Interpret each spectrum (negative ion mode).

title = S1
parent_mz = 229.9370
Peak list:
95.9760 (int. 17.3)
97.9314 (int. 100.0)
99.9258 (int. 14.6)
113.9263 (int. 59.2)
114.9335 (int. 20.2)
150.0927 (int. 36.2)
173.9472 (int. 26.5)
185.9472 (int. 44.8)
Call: Reads as inorganic or metal-containing ion. (p = 0.80). Elutes at 520 s. CE 57.

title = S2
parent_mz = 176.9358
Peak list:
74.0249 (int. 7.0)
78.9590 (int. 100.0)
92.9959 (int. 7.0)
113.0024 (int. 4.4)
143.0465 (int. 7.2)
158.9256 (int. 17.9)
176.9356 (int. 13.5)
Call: Precursor loses H3PO4 to 78.9590. The spectrum may be mixed. Elutes at 520 s. CE 57.

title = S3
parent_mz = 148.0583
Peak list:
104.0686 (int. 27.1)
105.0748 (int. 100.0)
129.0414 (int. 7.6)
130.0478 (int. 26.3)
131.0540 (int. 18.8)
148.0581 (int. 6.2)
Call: Precursor loses H2O to 130.0478, CO2 to 104.0686. Elutes at 524 s. CE 57.

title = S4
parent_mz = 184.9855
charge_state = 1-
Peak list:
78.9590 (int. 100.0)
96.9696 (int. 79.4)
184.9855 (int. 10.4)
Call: [M-H]- of C3H7O7P; best candidate, uncertain: 3-phosphoglyceric acid, O=C(O)C(O)COP(=O)(O)O. (p = 0.59). Elutes at 524 s. CE 57.
Candidates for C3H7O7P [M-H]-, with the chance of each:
- 3-phosphoglyceric acid, O=C(O)C(O)COP(=O)(O)O: 59%
- 2-phosphoglyceric acid, O=C(O)C(CO)OP(=O)(O)O: 22%
- phosphono 2,3-dihydroxypropanoate, O=C(OP(=O)(O)O)C(O)CO: 3%
- other: 16%
Annotated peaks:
- 184.9855: precursor
- 96.9696: H2O4P- (C3H4O3 lost)
- 78.9590: O3P- (C3H6O4 lost)

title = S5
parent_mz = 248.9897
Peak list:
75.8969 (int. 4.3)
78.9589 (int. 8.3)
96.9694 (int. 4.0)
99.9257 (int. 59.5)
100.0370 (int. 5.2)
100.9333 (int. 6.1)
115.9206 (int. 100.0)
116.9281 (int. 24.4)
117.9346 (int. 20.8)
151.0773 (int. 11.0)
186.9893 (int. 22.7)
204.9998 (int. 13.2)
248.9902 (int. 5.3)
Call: Reads as inorganic or metal-containing ion. (p = 0.80). Elutes at 524 s. CE 57.

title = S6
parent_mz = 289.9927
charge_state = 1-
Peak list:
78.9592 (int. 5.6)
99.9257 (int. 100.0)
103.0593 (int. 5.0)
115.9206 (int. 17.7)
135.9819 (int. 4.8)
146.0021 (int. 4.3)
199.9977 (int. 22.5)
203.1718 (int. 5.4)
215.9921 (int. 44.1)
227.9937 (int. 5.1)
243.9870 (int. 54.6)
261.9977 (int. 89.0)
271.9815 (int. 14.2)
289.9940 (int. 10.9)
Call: Precursor loses H2O to 271.9815, CO to 261.9977, CH2O2 to 243.9870, C2H2O3 to 215.9921. Elutes at 524 s. CE 57.

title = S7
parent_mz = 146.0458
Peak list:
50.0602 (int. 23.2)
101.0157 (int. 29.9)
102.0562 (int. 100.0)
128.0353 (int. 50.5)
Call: [M-H]- of C5H9NO4; best candidate, uncertain: glutamic acid, NC(CCC(=O)O)C(=O)O. Likely class: Carboxylic acids and derivatives. (p = 0.60). Elutes at 525 s. CE 57.
Candidates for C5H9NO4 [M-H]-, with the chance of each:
- glutamic acid, NC(CCC(=O)O)C(=O)O: 60%
- threo-beta-Methylaspartic acid, CC(C(=O)O)C(N)C(=O)O: 4%
- 3-Aminopentanedioic acid, NC(CC(=O)O)CC(=O)O: 4%
- other: 32%
Annotated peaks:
- 128.0353: C5H6NO3- (H2O lost)
- 102.0562: C4H8NO2- (CO2 lost)

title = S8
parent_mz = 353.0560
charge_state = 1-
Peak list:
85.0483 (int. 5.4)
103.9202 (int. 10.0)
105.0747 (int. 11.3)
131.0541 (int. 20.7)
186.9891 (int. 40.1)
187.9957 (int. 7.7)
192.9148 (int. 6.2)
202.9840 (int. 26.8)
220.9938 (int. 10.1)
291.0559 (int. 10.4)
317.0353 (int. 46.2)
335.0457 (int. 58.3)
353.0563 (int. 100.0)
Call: Precursor loses H2O to 335.0457, 2 H2O to 317.0353. Elutes at 525 s. CE 57.

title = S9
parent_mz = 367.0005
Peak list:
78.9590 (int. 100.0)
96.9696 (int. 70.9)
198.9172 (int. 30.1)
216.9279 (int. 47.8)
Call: Reads as inorganic or metal-containing ion. (p = 0.65). Elutes at 526 s. CE 57.

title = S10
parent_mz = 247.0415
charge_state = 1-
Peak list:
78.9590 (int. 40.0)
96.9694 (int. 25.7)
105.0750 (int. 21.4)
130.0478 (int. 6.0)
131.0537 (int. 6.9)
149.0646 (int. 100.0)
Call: Precursor loses H3PO4 to 149.0646. Formula candidates: C6H16O6PS- (66% of fragment height). Elutes at 528 s. CE 57.

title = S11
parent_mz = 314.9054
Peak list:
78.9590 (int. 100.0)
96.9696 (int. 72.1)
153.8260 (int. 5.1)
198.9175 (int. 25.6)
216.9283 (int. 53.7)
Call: Reads as inorganic or metal-containing ion. (p = 0.80). Elutes at 536 s. CE 57.

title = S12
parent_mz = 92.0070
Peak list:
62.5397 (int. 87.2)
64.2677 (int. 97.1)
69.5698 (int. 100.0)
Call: Tentative composition C2H3O4-. The selected precursor is its M+1 isotope peak. Elutes at 541 s. CE 57.

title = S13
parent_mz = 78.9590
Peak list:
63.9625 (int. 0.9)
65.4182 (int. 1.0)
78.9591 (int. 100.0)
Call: Tentative composition O3P-. May be an in-source fragment. Elutes at 541 s. CE 57.

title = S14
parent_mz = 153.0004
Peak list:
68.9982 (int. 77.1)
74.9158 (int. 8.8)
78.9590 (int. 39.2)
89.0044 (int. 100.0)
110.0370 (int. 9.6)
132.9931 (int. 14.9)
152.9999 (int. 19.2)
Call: Tentative composition C4H3F2O4-. (p = 0.51). Elutes at 542 s. CE 57.
Annotated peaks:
- 152.9999: precursor
- 89.0044: C3H2FO2- (CHFO2 lost)
- 68.9982: C3HO2- (CH2F2O2 lost)

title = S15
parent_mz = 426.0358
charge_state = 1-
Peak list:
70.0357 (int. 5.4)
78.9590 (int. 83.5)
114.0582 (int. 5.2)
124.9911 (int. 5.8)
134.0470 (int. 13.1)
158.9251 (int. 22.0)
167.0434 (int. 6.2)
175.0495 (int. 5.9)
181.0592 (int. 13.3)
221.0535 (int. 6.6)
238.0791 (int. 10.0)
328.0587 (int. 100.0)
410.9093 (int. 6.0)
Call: Precursor loses H3PO4 to 328.0587. Elutes at 543 s. CE 57.

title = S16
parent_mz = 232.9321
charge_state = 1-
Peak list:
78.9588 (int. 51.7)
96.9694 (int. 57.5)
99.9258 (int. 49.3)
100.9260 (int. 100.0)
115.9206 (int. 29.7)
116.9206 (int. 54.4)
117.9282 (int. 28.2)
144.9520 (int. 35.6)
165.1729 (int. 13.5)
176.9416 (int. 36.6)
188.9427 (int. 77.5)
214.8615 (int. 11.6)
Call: Reads as inorganic or metal-containing ion. (p = 0.80). Elutes at 543 s. CE 57.

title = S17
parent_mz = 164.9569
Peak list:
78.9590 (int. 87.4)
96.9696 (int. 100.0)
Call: Reads as inorganic or metal-containing ion. (p = 0.65). Elutes at 555 s. CE 57.

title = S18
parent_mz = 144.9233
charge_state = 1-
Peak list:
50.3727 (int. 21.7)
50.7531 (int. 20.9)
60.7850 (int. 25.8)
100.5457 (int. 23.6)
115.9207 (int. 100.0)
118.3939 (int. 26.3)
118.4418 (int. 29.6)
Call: Reads as inorganic or metal-containing ion. A better scan would help confirm this. (p = 0.78). Elutes at 557 s. CE 57.

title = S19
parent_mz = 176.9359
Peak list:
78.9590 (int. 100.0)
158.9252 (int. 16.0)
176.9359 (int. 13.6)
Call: Precursor loses H2O to 158.9252, H3PO4 to 78.9590. Elutes at 566 s. CE 57.

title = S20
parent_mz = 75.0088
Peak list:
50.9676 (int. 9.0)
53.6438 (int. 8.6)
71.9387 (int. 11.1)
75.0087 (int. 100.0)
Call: The ion is C2H3O3-. May be an in-source fragment. Elutes at 585 s. CE 57.

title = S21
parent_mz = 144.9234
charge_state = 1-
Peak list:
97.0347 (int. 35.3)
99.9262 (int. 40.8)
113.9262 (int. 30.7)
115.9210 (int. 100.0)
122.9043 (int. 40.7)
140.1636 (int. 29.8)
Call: Reads as inorganic or metal-containing ion. (p = 0.65). Elutes at 587 s. CE 57.

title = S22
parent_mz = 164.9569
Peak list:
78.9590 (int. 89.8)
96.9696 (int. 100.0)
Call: Reads as inorganic or metal-containing ion. A better scan would help confirm this. (p = 0.78). Elutes at 588 s. CE 57.

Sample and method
MS platform: Thermo Q Exactive HF hybrid Orbitrap
Run type: blank
Study: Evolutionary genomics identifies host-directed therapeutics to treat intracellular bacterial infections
